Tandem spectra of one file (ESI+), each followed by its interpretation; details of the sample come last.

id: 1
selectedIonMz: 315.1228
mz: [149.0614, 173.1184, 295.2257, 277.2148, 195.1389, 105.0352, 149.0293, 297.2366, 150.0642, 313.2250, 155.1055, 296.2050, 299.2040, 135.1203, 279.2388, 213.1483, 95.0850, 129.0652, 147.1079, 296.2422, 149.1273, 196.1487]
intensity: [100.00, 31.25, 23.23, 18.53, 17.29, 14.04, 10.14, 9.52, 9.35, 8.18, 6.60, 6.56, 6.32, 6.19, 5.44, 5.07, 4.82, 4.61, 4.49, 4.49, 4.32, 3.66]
Best ion formula, uncertain: C18H19O5+. tR 5.3 min.
Structure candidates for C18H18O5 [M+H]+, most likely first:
Diethylene glycol dibenzoate, O=C(OCCOCCOC(=O)c1ccccc1)c1ccccc1, p=0.43
something else, p=0.57
Peak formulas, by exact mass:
95.0850: C7H11+
105.0352: C7H5O+
149.0614: C9H9O2+

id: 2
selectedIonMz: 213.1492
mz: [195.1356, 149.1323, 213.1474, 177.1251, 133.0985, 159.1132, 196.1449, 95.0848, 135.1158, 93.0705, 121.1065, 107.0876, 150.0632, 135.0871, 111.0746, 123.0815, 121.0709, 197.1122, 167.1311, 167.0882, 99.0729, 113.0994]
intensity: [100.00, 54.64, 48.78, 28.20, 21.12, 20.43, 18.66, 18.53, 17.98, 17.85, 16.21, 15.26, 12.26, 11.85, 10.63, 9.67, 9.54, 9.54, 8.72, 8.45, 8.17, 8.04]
Composition C12H21O3+; not identified further. This scan alone may not settle the call. tR 5.3 min.

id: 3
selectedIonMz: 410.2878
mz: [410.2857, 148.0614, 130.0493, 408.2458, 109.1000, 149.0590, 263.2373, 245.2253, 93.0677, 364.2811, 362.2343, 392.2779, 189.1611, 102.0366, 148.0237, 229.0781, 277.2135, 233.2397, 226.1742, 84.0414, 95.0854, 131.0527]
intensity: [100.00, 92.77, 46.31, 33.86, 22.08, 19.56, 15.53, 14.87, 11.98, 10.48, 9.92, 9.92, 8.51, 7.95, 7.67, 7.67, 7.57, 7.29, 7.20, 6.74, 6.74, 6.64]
C23H40NO5+; most likely C23H39NO5 as [M+H]+. No structure assigned. Likely class: Carboxylic acids and derivatives. tR 5.3 min.
Peak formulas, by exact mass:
95.0854: C7H11+
109.1000: C8H13+
130.0493: C5H8NO3+
148.0237: C4H6NO5+
148.0614: C5H10NO4+
149.0590: C9H9O2+
245.2253: C18H29+
263.2373: C18H31O+
277.2135: C18H29O2+
362.2343: C21H32NO4+ (loss of C2H8O)
364.2811: C22H38NO3+ (loss of CH2O2)
392.2779: C23H38NO4+ (loss of H2O)
410.2857: C23H40NO5+ (precursor)

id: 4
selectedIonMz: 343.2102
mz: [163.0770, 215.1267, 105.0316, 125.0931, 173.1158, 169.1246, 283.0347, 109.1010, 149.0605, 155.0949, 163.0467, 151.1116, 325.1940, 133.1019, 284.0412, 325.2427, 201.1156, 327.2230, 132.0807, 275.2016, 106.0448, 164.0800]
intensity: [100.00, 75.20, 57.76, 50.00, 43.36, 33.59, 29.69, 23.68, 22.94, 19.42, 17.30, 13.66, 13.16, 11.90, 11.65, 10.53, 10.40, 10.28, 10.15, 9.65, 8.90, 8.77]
Best ion formula, uncertain: C13H31N2O8+. This spectrum alone may not be enough to confirm it. tR 5.4 min.
Structure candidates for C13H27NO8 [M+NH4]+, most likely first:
NC(=O)OCCOCCOCCOCCOCCOCCO, p=0.27
something else, p=0.73
Peak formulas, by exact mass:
109.1010: C8H13+
132.0807: C9H10N+
133.1019: C10H13+
149.0605: C9H9O2+
151.1116: C10H15O+
163.0770: C10H11O2+
173.1158: C9H17O3+
215.1267: C11H19O4+
325.1940: C13H29N2O7+ (loss of H2O)

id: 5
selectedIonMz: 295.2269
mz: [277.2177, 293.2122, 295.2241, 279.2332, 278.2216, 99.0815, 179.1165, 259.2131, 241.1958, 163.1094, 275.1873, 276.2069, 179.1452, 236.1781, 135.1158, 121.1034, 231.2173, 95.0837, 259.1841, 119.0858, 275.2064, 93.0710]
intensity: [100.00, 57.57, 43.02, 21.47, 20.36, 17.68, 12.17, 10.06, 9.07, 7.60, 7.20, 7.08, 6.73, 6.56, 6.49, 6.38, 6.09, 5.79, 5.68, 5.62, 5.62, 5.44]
C18H31O3+; most likely C18H30O3 as [M+H]+. No structure assigned. tR 5.4 min.

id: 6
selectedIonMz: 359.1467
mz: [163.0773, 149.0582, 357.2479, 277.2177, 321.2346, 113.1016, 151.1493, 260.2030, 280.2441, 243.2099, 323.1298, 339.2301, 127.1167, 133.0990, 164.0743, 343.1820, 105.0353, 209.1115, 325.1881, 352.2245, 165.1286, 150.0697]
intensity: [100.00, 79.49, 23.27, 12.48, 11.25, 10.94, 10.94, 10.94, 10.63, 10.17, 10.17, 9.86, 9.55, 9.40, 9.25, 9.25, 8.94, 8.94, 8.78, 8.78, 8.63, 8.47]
Composition C20H23O6+; not identified further. This scan alone may not settle the call. tR 5.5 min.
Structure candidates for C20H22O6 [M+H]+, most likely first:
Triethylene glycol dibenzoate, O=C(OCCOCCOCCOC(=O)c1ccccc1)c1ccccc1, p=0.11
1-(2-benzoyloxy-3-hydroxypropoxy)propan-2-yl benzoate, CC(COCC(CO)OC(=O)c1ccccc1)OC(=O)c1ccccc1 (in silico), p=0.03
something else, p=0.86
Peak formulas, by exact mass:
105.0353: C7H5O+
149.0582: C9H9O2+
163.0773: C10H11O2+
165.1286: C11H17O+
323.1298: C20H19O4+ (loss of 2 H2O)

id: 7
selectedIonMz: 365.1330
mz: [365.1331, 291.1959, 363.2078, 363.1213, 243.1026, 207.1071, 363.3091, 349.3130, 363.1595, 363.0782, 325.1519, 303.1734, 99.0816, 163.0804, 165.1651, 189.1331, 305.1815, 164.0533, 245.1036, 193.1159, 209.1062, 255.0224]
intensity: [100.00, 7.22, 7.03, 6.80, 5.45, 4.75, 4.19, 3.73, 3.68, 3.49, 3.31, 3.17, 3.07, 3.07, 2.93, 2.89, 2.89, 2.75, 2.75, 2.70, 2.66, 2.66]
Composition C20H22NaO5+; not identified further. This ion alone may not settle the call. tR 5.5 min.

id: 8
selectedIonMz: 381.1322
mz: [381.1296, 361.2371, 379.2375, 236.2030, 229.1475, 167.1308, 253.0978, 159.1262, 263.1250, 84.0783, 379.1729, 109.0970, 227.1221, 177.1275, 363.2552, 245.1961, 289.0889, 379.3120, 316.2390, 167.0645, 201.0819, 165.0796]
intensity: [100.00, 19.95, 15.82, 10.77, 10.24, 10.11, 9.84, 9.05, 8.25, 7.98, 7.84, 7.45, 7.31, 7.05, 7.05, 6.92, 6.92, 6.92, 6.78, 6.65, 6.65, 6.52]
Best ion formula, uncertain: C20H22NaO6+. This ion alone may not settle the call. tR 5.5 min.

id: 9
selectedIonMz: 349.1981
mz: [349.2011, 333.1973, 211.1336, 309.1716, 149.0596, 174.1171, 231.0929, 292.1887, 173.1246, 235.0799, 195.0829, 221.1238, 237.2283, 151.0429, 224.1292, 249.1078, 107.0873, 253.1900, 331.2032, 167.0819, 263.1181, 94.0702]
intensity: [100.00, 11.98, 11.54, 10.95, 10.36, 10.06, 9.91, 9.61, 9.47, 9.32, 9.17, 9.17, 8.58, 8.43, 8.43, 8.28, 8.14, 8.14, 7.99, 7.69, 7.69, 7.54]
Best ion formula, uncertain: C18H30NaO5+. This ion alone may not settle the call. tR 5.5 min.

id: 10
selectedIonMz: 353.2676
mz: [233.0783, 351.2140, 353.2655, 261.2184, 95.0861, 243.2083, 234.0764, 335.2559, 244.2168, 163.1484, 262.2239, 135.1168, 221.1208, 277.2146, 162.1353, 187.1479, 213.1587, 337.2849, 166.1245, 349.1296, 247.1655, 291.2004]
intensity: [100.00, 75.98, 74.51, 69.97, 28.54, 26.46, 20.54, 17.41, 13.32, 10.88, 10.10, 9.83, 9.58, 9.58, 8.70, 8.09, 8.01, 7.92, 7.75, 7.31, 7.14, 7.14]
Best ion formula, uncertain: C21H37O4+. tR 5.6 min.

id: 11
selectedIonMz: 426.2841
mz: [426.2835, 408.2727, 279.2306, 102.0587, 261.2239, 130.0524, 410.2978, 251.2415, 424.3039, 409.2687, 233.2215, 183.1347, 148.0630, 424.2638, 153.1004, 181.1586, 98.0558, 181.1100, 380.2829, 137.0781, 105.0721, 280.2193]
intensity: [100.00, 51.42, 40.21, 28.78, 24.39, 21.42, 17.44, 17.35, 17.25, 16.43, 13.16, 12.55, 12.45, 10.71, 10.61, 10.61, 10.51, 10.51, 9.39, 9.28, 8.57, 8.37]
Best ion formula, uncertain: C23H40NO6+. tR 5.6 min.

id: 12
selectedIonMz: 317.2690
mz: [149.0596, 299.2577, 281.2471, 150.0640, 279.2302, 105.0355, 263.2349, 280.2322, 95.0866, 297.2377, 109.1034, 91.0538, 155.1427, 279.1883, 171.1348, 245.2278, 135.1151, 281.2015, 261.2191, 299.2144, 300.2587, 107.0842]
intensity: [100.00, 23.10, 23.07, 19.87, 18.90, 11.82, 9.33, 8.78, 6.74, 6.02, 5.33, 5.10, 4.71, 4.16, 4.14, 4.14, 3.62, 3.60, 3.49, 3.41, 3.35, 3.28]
C18H37O4+; most likely C18H36O4 as [M+H]+. No structure assigned. tR 5.6 min.

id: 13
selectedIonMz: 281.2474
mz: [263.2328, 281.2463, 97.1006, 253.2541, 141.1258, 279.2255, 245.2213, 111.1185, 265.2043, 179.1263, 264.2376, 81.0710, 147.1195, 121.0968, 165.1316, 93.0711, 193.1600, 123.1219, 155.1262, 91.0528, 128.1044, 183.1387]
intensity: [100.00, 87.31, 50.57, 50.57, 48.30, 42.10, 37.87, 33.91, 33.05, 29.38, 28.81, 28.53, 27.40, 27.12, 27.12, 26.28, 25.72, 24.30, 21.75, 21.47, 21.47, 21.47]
Best ion formula, uncertain: C18H33O2+. tR 5.6 min.

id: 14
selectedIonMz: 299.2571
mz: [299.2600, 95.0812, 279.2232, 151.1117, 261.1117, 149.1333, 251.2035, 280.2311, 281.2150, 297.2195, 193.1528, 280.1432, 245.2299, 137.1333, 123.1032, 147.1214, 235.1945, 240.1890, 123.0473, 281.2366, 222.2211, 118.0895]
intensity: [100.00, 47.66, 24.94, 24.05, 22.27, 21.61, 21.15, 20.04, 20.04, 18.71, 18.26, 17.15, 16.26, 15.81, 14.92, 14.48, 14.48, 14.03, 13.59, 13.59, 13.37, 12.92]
Composition C18H35O3+; not identified further. This scan alone may not settle the call. Much of the strong signal is not assigned to this ion. tR 5.6 min.

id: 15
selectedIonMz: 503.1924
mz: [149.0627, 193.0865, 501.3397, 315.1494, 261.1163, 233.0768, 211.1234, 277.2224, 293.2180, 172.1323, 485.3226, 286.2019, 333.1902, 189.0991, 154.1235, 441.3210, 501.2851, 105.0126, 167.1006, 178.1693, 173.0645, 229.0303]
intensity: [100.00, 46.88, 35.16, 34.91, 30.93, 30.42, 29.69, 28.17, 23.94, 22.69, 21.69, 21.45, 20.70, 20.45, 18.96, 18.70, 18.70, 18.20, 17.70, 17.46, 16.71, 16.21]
Best ion formula, uncertain: C26H31O10+. This scan alone may not settle the call. Much of the strong signal is not assigned to this ion. tR 5.6 min.

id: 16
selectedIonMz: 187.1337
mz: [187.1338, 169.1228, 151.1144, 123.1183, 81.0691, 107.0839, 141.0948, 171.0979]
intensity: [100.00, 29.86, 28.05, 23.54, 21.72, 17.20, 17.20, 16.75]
Best ion formula, uncertain: C10H19O3+. tR 5.6 min.
Structure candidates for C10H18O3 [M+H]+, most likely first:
5-(1-hydroxyethyl)-3-(2-methylpropyl)oxolan-2-one, CC(C)CC1CC(C(C)O)OC1=O, p=0.07
10-oxocapric acid, O=CCCCCCCCCC(=O)O, p=0.03
something else, p=0.90
Peak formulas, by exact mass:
81.0691: C6H9+
107.0839: C8H11+ (loss of C2H8O3)
123.1183: C9H15+ (loss of CH2O2 + H2O)
169.1228: C10H17O2+ (loss of H2O)
187.1338: C10H19O3+ (precursor)

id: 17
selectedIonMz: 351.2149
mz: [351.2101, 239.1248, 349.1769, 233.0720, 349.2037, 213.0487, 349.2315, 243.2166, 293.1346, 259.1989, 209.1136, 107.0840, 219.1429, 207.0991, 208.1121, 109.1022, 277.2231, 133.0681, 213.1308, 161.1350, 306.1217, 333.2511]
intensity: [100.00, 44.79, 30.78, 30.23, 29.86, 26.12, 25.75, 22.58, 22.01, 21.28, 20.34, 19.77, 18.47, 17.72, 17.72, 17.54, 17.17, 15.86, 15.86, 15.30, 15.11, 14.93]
Low-mass fragments fit 109.1022 C8H13+. tR 5.6 min.

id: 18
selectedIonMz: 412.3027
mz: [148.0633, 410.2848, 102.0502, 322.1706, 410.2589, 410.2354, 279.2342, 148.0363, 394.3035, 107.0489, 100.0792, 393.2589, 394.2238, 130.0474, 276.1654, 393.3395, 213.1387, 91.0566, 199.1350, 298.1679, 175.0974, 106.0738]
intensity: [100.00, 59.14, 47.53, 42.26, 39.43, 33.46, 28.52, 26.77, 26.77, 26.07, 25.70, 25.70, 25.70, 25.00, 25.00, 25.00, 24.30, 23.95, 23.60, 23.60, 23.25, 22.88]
Composition C23H42NO5+; not identified further. This scan alone may not settle the call. Much of the strong signal is not assigned to this ion. tR 5.6 min.

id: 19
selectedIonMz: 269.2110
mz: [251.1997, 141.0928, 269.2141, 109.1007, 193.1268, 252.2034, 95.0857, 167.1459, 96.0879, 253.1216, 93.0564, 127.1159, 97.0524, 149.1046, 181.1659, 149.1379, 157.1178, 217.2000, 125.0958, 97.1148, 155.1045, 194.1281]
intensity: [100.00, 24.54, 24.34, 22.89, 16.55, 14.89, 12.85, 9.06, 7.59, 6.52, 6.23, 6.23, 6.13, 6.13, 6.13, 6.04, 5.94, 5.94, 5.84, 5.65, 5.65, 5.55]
C16H29O3+; most likely C16H28O3 as [M+H]+. No structure assigned. tR 5.6 min.
Structure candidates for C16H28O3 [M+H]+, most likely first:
NP45, CC1(C)CCCC2(C)C1CCC(C)(O)C2CC(=O)O, p=0.20
something else, p=0.80
Peak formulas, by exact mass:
93.0564: C3H9O3+
95.0857: C7H11+
109.1007: C8H13+
125.0958: C8H13O+
141.0928: C8H13O2+
251.1997: C16H27O2+ (loss of H2O)
269.2141: C16H29O3+ (precursor)

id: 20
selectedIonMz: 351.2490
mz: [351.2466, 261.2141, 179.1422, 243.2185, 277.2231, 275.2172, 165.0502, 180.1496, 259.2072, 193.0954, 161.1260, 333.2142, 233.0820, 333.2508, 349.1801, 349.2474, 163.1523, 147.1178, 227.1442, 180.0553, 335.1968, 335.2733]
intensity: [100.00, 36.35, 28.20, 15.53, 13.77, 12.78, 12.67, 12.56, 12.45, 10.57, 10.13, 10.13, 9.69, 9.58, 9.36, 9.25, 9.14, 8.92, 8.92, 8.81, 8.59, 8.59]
Unassigned. tR 5.6 min.

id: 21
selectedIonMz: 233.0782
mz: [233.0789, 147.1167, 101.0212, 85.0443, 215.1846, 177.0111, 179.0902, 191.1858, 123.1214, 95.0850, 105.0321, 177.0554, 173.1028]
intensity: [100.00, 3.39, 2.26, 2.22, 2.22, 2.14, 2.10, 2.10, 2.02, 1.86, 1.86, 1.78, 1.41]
Best ion formula, uncertain: C11H14NaO4+. This ion alone may not settle the call. tR 5.7 min.

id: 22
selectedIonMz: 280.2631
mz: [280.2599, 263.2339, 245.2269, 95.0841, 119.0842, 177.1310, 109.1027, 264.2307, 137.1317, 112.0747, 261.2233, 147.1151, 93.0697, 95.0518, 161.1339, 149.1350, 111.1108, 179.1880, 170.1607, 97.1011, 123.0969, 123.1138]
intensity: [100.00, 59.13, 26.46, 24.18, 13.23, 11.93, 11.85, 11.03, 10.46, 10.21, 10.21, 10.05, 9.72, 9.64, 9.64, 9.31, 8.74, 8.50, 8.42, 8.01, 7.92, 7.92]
Neutral losses: H2O + NH3 to 245.2269. Low-mass fragments fit 109.1027 C8H13+, 97.1011 C7H13+. tR 5.7 min.

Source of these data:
Organism: Homo sapiens
MS platform: maXis
Treatment: decomposition of donor body outdoors
Extract: 80% methanol
Clinical group: deceased
Material: skin swab
Method: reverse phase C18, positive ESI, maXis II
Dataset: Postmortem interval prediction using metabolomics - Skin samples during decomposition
